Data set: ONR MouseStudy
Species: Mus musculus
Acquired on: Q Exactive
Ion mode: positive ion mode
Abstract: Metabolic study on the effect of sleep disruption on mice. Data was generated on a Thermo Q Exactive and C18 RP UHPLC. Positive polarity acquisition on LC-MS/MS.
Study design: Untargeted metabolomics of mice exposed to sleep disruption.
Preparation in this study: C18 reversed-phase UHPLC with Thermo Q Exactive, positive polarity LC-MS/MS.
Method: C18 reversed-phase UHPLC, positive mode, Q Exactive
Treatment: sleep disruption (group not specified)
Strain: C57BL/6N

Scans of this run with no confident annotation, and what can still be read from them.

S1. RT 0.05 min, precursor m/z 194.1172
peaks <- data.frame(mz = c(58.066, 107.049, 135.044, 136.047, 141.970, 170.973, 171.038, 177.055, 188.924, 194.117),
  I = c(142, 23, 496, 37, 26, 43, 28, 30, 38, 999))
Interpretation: Ion formula C11H16NO2+; adduct and structure open. This scan alone may not settle the call.
Chance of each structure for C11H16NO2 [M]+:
- (4-carboxyphenyl)methyl-trimethylazanium, C[N+](C)(C)Cc1ccc(C(=O)O)cc1: 30%
- (3-carboxyphenyl)methyl-trimethylazanium, C[N+](C)(C)Cc1cccc(C(=O)O)c1: 3%
- other: 67%
Peaks:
- 58.066 C3H8N+ (C8H8O2 lost)
- 107.049 C7H7O+ (C4H9NO lost)
- 135.044 C8H7O2+ (C3H9N lost)
- 194.117 C11H16NO2+ (precursor)

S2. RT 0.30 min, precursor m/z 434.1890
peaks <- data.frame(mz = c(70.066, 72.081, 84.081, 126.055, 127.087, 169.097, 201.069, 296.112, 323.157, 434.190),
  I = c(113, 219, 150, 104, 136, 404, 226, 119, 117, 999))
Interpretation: Likely formula C17H31N5O4S2 ([M+H]+, ion C17H32N5O4S2+). This scan alone may not settle the call.
Peaks:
- 70.066 C4H8N+
- 72.081 C4H10N+
- 84.081 C5H10N+
- 126.055 C6H8NO2+
- 127.087 C6H11N2O+
- 169.097 C8H13N2O2+
- 323.157 C12H27N4O2S2+ (C5H5NO2 lost)
- 434.190 C17H32N5O4S2+ (precursor)

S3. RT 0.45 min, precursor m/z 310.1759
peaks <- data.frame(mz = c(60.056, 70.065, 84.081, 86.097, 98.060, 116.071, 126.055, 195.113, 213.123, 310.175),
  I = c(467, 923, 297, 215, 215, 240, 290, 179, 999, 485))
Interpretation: Tentatively Pro-Pro-Pro, O=C(O)C1CCCN1C(=O)C1CCCN1C(=O)C1CCCN1 or a related isomer (C15H23N3O4, [M+H]+).
Chance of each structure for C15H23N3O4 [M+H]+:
- Pro-Pro-Pro, O=C(O)C1CCCN1C(=O)C1CCCN1C(=O)C1CCCN1: 56%
- other: 44%
Peaks:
- 70.065 C4H8N+
- 84.081 C5H10N+
- 86.097 C5H12N+
- 98.060 C5H8NO+
- 116.071 C5H10NO2+ (C10H14N2O2 lost)
- 126.055 C6H8NO2+ (C9H16N2O2 lost)
- 195.113 C10H15N2O2+ (C5H9NO2 lost)
- 213.123 C10H17N2O3+ (C5H7NO lost)
- 310.175 C15H24N3O4+ (precursor)
